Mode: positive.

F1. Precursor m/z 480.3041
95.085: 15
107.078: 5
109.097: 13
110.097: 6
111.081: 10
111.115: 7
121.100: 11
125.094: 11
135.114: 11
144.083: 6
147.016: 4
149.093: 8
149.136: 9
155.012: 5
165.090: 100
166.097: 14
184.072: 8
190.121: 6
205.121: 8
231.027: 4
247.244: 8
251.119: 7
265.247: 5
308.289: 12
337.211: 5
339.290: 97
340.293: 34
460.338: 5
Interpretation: The ion is C23H47NO7P+. This scan alone may not settle the call. Observed at 343 s.

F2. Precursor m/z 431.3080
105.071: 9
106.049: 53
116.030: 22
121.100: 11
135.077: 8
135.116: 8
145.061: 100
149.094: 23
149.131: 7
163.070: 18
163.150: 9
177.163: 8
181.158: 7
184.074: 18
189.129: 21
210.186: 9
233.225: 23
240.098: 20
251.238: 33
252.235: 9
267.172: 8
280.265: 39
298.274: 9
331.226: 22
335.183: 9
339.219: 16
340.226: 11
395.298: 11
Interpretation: [M+H]+ of C22H42N2O6; a weak lead is N-3-hydroxy-13-methyl-hexadecanoyl glycyl-serine, CC(C)CCCCCCCCCCCC(O)CC(=O)NCC(=O)NC(CO)C(=O)O or something close to it. This scan alone may not settle the call. Observed at 348 s.
Ranked candidates for C22H42N2O6 [M+H]+: N-3-hydroxy-13-methyl-hexadecanoyl glycyl-serine, CC(C)CCCCCCCCCCCC(O)CC(=O)NCC(=O)NC(CO)C(=O)O: 0.59; CCCCCCCCCCCCCCC(O)CC(=O)NCC(=O)NC(CO)C(=O)O (in silico): 0.04; not listed: 0.37
Annotated peaks: 106.049 C3H8NO3+; 121.100 C9H13+; 135.116 C10H15+; 145.061 C5H9N2O3+; 149.131 C11H17+; 163.070 C5H11N2O4+; 177.163 C13H21+; 181.158 C12H21O+; 184.074 C12H10NO+; 233.225 C17H29+ (C5H14N2O6 lost); 298.274 C18H36NO2+ (C4H7NO4 lost); 331.226 C21H31O3+ (CH12N2O3 lost)

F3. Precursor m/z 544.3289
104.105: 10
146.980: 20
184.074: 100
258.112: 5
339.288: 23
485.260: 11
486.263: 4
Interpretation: The ion is C26H52NNaO7P+. Observed at 349 s.

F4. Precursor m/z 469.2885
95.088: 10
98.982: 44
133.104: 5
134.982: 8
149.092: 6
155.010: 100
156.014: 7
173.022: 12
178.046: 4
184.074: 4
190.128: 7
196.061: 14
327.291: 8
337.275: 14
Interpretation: Tentatively the lipid LPG O-16:1 (C22H45O8P, [M+H]+). This scan alone may not settle the call. Observed at 357 s.
Annotated peaks: 155.010 C3H8O5P+

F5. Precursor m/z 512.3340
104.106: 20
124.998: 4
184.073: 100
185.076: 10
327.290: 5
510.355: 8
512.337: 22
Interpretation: Tentatively the lipid LPC 16:0;O (C24H50NO8P, [M+H]+). Observed at 378 s.
Annotated peaks: 104.106 C5H14NO+; 184.073 C5H15NO4P+; 327.290 C20H39O3+ (C4H12NO5P lost); 512.337 precursor

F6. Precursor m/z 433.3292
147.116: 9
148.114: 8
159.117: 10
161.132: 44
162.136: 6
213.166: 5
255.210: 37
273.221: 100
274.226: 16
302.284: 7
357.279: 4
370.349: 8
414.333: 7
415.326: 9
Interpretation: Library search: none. Tentative formulas, best first: C27H45O4+ (score 0.28, explains 46%). Small ions: 161.132 C12H17+, 147.116 C11H15+. Observed at 398 s.

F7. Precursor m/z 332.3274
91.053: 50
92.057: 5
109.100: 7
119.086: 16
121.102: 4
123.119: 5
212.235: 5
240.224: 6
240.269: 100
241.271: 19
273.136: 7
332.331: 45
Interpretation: Best ion formula, uncertain: C23H42N+. This scan alone may not settle the call. Observed at 430 s.

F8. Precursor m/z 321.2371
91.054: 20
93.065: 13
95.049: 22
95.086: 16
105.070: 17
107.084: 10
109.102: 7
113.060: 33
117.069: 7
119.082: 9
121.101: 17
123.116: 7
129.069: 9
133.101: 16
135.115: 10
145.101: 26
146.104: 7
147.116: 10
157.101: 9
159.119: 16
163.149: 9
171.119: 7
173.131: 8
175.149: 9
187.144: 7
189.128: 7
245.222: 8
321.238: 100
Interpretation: The ion is C18H34NaO3+. This ion alone may not settle the call. Observed at 450 s.
Annotated peaks: 91.054 C7H7+; 95.049 C6H7O+; 95.086 C7H11+; 105.070 C8H9+; 109.102 C8H13+; 117.069 C9H9+; 121.101 C9H13+; 123.116 C9H15+ (C9H19NaO3 lost); 133.101 C10H13+ (C8H21NaO3 lost); 145.101 C11H13+ (C7H21NaO3 lost); 147.116 C11H15+ (C7H19NaO3 lost); 173.131 C13H17+ (C5H17NaO3 lost); 321.238 precursor

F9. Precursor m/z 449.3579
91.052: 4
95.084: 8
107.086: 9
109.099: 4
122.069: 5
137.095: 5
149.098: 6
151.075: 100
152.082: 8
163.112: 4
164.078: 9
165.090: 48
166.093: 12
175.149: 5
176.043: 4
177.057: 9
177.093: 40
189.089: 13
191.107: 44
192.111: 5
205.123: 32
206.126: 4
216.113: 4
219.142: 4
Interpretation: C28H49O4+; most likely C28H48O4 as [M+H]+. No structure assigned. This scan alone may not settle the call. Observed at 492 s.
Annotated peaks: 137.095 C9H13O+; 151.075 C9H11O2+; 165.090 C10H13O2+; 205.123 C13H17O2+

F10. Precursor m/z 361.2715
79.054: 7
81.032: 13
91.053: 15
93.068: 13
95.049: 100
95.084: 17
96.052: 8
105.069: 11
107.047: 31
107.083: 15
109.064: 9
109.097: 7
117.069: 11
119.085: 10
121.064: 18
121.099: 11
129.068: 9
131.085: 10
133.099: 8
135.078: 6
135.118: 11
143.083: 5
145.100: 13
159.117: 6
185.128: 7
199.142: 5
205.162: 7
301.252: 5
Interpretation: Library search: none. No confident formula. Small ions: 159.117 C12H15+, 131.085 C10H11+, 121.064 C8H9O+, 119.085 C9H11+, 117.069 C9H9+, 79.054 C6H7+. Observed at 522 s.

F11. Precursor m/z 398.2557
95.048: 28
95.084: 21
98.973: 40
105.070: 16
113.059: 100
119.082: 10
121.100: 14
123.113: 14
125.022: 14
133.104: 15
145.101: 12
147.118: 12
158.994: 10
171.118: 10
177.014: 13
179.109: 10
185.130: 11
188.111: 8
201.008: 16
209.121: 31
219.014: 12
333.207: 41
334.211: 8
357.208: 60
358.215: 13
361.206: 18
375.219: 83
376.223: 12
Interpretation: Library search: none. No confident formula. Small ions: 145.101 C11H13+, 105.070 C8H9+. Observed at 528 s.

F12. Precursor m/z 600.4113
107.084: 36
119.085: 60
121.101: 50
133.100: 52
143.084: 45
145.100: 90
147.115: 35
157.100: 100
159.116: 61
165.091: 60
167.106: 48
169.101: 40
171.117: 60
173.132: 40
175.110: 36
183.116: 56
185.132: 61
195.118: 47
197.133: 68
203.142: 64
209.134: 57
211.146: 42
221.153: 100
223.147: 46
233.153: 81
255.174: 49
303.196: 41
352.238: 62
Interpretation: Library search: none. No confident formula. Small ions: 173.132 C13H17+, 171.117 C13H15+, 169.101 C13H13+, 165.091 C10H13O2+, 159.116 C12H15+, 157.100 C12H13+, 145.100 C11H13+, 133.100 C10H13+, 121.101 C9H13+, 119.085 C9H11+. Observed at 538 s.

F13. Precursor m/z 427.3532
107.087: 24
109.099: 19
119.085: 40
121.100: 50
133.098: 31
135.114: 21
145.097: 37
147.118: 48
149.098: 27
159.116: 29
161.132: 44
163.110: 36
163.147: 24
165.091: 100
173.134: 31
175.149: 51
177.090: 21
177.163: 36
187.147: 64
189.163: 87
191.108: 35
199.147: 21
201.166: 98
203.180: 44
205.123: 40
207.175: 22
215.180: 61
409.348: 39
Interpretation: The ion is C29H47O2+. This scan alone may not settle the call. Observed at 577 s.

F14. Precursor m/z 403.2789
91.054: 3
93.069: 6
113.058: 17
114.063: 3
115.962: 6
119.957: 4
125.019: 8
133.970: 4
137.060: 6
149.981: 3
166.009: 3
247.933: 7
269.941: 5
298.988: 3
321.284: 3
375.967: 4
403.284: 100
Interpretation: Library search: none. No confident formula. Small ions: 137.060 C8H9O2+, 93.069 C7H9+, 91.054 C7H7+. Often a marker: 91.054 (benzyl or tropylium); isomers are possible. Observed at 591 s.

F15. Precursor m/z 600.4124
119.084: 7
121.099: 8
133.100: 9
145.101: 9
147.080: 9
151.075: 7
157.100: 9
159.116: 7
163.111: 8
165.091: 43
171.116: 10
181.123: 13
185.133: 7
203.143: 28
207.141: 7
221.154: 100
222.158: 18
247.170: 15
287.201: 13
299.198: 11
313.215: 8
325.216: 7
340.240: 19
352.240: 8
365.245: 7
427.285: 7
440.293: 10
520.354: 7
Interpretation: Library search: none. No confident formula. Small ions: 171.116 C13H15+, 165.091 C10H13O2+, 163.111 C11H15O+, 159.116 C12H15+, 145.101 C11H13+. Observed at 630 s.

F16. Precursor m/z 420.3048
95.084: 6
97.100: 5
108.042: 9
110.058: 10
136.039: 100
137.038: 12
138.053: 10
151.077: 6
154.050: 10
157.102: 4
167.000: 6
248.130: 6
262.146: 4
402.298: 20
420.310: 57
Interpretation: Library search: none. Tentative formulas, best first: C23H43NNaO4+ (score 0.13, explains 57%). Mass differences fit H2O to 402.298. Small ions: 154.050 C7H8NO3+. Observed at 653 s.

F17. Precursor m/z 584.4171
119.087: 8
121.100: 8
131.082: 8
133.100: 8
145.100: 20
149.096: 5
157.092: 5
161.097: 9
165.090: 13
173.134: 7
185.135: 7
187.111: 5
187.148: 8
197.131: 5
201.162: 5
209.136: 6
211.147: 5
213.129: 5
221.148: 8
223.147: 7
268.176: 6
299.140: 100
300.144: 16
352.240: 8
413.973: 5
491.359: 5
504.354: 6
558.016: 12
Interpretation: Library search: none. No confident formula. Small ions: 145.100 C11H13+, 133.100 C10H13+. Observed at 676 s.

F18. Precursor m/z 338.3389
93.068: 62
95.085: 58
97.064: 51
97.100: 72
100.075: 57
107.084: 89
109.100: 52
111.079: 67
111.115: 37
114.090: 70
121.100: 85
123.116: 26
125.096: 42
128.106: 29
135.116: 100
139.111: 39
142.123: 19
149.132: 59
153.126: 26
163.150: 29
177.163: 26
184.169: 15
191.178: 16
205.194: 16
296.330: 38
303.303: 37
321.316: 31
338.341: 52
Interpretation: C22H44NO+; most likely C22H43NO as [M+H]+. No structure assigned. Observed at 715 s.
Annotated peaks: 95.085 C7H11+; 97.064 C6H9O+; 100.075 C5H10NO+; 109.100 C8H13+; 114.090 C6H12NO+; 121.100 C9H13+; 123.116 C9H15+; 125.096 C8H13O+; 128.106 C7H14NO+; 135.116 C10H15+; 139.111 C9H15O+ (C13H29N lost); 142.123 C8H16NO+ (C14H28 lost); 149.132 C11H17+ (C11H27NO lost); 177.163 C13H21+ (C9H23NO lost); 184.169 C11H22NO+ (C11H22 lost); 296.330 C20H42N+ (C2H2O lost); 303.303 C22H39+ (H2O + NH3 lost); 338.341 precursor

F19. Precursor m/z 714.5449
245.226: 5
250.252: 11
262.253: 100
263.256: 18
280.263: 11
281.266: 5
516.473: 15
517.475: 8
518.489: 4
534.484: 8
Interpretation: C40H76NO9+; most likely C40H75NO9 as [M+H]+. No structure assigned. Observed at 736 s.
Annotated peaks: 245.226 C18H29+; 250.252 C17H32N+; 262.253 C18H32N+; 280.263 C18H34NO+; 517.475 C38H61+ (C2H15NO9 lost); 518.489 C34H64NO2+ (C6H12O7 lost); 534.484 C34H64NO3+ (C6H12O6 lost)

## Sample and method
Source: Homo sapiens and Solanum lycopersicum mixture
MS platform: maXis
Extract: 70/30 methanol/water, SPE Oasis HLB
Material: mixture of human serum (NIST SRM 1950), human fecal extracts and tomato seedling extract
Serum percent: 25
Title: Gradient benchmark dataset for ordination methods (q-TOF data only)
